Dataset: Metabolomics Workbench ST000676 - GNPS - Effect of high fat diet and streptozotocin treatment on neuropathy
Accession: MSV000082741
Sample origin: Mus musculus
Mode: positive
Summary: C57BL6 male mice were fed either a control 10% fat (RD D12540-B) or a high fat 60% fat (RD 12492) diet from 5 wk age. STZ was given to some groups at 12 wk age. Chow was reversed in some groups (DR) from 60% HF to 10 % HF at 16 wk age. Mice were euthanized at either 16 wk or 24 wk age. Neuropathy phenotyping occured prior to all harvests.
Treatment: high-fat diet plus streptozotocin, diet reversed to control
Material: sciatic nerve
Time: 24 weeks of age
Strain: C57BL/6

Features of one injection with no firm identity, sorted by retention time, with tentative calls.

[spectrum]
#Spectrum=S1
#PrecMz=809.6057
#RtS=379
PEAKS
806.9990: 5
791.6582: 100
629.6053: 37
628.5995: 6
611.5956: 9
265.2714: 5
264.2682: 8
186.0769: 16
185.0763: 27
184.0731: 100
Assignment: Tentative composition C42H86N2O10P+. Another ion of the same compound would help confirm this.

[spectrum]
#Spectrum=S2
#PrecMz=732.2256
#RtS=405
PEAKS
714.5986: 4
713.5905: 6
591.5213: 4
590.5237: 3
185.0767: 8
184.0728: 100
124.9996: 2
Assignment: Candidate ion formulas, none certain: C36H39NNaO14+ (score 0.22, explains 56%).

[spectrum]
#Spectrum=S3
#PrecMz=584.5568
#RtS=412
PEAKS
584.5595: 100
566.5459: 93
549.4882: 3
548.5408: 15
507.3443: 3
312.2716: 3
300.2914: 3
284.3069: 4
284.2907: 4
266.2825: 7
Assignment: Tentatively the lipid Cer 36:0;O3 (C36H73NO4, [M+H]+).
Assigned peaks: 584.5595: C36H74NO4+ precursor; 566.5459: C36H72NO3+ loss of H2O; 548.5408: C36H70NO2+ loss of 2 H2O; 266.2825: C18H36N+

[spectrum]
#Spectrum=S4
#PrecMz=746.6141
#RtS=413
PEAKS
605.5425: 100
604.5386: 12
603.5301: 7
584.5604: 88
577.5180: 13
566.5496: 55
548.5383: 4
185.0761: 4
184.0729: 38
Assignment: Precursor loses C6H10O5 to 584.5604, C6H12O6 to 566.5496. Candidate ion formulas, none certain: C41H85N3O6P+ (score 0.13, explains 95%).

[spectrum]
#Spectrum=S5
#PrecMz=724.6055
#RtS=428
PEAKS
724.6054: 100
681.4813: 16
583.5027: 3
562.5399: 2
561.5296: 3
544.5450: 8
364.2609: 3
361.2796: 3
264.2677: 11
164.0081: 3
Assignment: Composition C43H82NO7+; not identified further. Class: Sphingolipids.
Assigned peaks: 724.6054: C43H82NO7+ precursor; 561.5296: C40H67N+•; 544.5450: C37H70NO+; 264.2677: C18H34N+

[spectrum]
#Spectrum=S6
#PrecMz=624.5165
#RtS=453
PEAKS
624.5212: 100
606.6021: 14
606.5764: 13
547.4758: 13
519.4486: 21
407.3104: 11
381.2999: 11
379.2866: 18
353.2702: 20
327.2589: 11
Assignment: Tentative composition C37H70NO6+. This scan alone may not settle the call.
Assigned peaks: 624.5212: C37H70NO6+ precursor; 381.2999: C23H41O4+; 379.2866: C23H39O4+; 353.2702: C21H37O4+

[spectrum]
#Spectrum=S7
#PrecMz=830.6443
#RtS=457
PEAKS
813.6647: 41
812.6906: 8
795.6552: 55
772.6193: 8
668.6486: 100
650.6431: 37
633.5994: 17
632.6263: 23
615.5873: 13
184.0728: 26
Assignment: Probably HexCer 42:3;O2, C48H89NO8, as [M+Na]+. Another ion of the same compound would help confirm this.
Assigned peaks: 668.6486: C46H84O2+•; 650.6431: C42H84NO3+; 633.5994: C45H77O+; 184.0728: C10H11NNaO+

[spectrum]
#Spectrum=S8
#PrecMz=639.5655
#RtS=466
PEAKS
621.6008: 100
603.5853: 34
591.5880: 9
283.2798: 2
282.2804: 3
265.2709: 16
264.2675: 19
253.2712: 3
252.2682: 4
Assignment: Tentative composition C38H75N2O5+. Another ion of the same compound would help confirm this. Some main peaks are unassigned, so the spectrum may be mixed.

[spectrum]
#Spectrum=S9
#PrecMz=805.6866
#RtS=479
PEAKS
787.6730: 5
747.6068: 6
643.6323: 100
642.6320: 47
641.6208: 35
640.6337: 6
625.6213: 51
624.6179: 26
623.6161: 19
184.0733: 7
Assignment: Precursor loses C6H10O5 to 643.6323, C6H12O6 to 625.6213.

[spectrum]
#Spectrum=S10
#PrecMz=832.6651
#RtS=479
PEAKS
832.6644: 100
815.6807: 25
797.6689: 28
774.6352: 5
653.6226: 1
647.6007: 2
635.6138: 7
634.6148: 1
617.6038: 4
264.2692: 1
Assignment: Tentatively the lipid HexCer 42:2;O2 (C48H91NO8, [M+Na]+).
Assigned peaks: 832.6644: C48H91NNaO8+ precursor; 617.6038: C45H77+

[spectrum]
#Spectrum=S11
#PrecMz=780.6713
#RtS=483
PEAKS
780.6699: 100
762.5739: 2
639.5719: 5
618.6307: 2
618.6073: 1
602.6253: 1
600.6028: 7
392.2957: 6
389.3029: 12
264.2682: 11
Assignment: Ion C47H90NO7+, likely [M+H-H2O]+ of C47H91NO8; structure open.
Assigned peaks: 780.6699: C47H90NO7+ precursor; 618.6073: C45H78+•; 602.6253: C41H80NO+; 600.6028: C41H78NO+; 392.2957: C27H38NO+; 389.3029: C25H41O3+; 264.2682: C18H34N+

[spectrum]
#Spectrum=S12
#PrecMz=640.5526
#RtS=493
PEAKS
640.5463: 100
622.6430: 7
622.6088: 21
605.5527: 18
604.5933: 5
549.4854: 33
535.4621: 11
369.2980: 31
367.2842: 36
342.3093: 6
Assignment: Tentative composition C38H74NO6+.
Assigned peaks: 640.5463: C38H74NO6+ precursor; 549.4854: C35H65O4+ loss of C3H9NO2; 535.4621: C33H61NO4+•; 369.2980: C22H41O4+; 367.2842: C22H39O4+

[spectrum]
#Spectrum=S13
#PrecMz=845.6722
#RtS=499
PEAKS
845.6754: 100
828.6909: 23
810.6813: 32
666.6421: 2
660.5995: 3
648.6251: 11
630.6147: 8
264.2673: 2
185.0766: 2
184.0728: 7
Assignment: Tentative composition C47H94N2O8P+. Another ion of the same compound would help confirm this.

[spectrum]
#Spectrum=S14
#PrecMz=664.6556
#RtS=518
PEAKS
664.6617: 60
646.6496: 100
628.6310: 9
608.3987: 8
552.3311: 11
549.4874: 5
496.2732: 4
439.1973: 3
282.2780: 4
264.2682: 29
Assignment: Ion C43H86NO3+, likely [M+H]+ of C43H85NO3; structure open. This scan alone may not settle the call.
Assigned peaks: 664.6617: C43H86NO3+ precursor; 646.6496: C43H84NO2+ loss of H2O; 264.2682: C18H34N+

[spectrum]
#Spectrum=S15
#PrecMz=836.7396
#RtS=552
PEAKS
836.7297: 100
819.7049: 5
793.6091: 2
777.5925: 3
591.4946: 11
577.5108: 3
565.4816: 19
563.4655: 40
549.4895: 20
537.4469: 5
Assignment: Ion C51H98NO7+, likely [M+NH4]+ of C51H94O7; structure open. Class: Glycerolipids.
Assigned peaks: 836.7297: C51H98NO7+ precursor; 819.7049: C51H95O7+ loss of NH3; 591.4946: C37H67O5+; 565.4816: C35H65O5+; 563.4655: C35H63O5+; 549.4895: C35H65O4+; 537.4469: C33H61O5+

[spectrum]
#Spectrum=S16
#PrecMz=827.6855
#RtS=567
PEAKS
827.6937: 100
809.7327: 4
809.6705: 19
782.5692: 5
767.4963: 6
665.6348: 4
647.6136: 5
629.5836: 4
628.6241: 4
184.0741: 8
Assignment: Precursor loses H2O to 809.6705, C6H10O5 to 665.6348.

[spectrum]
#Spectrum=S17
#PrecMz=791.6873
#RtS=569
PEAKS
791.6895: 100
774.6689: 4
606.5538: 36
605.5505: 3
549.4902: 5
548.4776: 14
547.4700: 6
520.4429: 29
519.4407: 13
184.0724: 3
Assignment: Tentative composition C48H91N2O6+. Another ion of the same compound would help confirm this.
Assigned peaks: 791.6895: C48H91N2O6+ precursor; 605.5505: C39H73O4+; 549.4902: C35H65O4+; 519.4407: C33H59O4+

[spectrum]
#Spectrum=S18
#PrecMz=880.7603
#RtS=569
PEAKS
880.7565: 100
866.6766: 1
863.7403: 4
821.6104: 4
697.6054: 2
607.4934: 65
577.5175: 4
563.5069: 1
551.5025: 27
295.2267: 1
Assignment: Tentative composition C53H102NO8+.
Assigned peaks: 880.7565: C53H102NO8+ precursor; 607.4934: C37H67O6+; 577.5175: C37H69O4+; 551.5025: C35H67O4+

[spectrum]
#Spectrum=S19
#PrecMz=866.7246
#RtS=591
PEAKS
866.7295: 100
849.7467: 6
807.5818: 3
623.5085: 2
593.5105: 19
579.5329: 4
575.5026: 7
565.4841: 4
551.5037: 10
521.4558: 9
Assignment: Ion C55H96NO6+, likely [M+NH4]+ of C55H92O6; structure open. Class: Glycerolipids.
Assigned peaks: 866.7295: C55H96NO6+ precursor; 623.5085: C37H69NO6+•; 593.5105: C37H69O5+; 579.5329: C37H71O4+; 575.5026: C37H67O4+; 565.4841: C35H65O5+; 551.5037: C35H67O4+; 521.4558: C33H61O4+

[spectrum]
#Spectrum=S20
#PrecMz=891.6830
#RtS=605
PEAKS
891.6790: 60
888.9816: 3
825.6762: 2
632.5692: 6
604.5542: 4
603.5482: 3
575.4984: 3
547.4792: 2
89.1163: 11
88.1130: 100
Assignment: Tentative composition C55H96KO6+. Another ion of the same compound would help confirm this.

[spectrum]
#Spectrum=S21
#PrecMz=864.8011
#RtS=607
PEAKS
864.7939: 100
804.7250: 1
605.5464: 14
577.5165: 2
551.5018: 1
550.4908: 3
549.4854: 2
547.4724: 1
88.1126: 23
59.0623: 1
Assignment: Tentative composition C54H106NO6+.
Assigned peaks: 864.7939: C54H106NO6+ precursor; 605.5464: C39H73O4+; 577.5165: C37H69O4+; 551.5018: C35H67O4+; 549.4854: C35H65O4+

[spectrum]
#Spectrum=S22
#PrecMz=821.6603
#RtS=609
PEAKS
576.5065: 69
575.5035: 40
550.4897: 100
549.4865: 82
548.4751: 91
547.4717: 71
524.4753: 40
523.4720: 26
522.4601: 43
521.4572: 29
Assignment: Tentative composition C51H90NaO6+.

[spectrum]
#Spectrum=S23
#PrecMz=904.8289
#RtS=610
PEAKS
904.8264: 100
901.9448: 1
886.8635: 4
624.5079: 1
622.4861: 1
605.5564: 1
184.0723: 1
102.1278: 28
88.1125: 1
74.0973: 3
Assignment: Tentative composition C57H110NO6+.

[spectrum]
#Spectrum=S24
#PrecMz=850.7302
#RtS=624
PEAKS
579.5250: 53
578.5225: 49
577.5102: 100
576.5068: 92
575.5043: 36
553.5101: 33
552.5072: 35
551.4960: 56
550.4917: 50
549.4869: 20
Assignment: Tentative composition C55H96NO5+.
Assigned peaks: 577.5102: C36H67NO4+•; 576.5068: C37H68O4+•; 575.5043: C37H67O4+; 549.4869: C35H65O4+

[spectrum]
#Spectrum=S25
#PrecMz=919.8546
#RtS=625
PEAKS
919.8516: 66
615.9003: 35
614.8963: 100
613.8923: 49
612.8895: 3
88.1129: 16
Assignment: Tentative composition C58H112NO6+. The selected precursor is its M+1 isotope peak.

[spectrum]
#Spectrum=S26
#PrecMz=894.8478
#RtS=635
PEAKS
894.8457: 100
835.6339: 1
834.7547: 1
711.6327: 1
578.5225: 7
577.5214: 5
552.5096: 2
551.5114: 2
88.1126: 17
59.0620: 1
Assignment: Composition C56H112NO6+; not identified further. Class: Glycerolipids. This scan alone may not settle the call.

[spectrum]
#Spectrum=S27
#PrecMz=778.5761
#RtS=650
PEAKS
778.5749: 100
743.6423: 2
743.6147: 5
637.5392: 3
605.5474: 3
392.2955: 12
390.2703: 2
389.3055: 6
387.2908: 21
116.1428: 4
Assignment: Small ions: 116.1428 C7H18N+. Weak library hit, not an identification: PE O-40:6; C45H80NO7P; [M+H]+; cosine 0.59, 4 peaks.

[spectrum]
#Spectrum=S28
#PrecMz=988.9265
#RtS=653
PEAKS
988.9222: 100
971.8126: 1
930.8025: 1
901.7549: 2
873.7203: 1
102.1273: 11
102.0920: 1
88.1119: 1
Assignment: Tentative composition C63H122NO6+. Class: Glycerolipids.

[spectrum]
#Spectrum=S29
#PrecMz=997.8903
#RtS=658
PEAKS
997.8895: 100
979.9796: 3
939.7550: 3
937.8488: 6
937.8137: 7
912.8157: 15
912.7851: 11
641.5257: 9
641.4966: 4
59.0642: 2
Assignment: Tentative composition C63H117N2O6+. Another ion of the same compound would help confirm this.
Assigned peaks: 997.8895: C63H117N2O6+ precursor; 937.8488: C61H111NO5+•; 937.8137: C61H109O6+ loss of C2H8N2; 912.8157: C62H106NO3+ loss of CH11NO3; 912.7851: C57H104N2O6+•; 641.5257: C40H69N2O4+; 641.4966: C40H67NO5+•

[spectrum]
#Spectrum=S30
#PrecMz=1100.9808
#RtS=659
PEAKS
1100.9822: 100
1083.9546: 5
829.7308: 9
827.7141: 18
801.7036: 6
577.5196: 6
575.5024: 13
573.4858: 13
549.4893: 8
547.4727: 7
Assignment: Tentative composition C69H130NO8+.
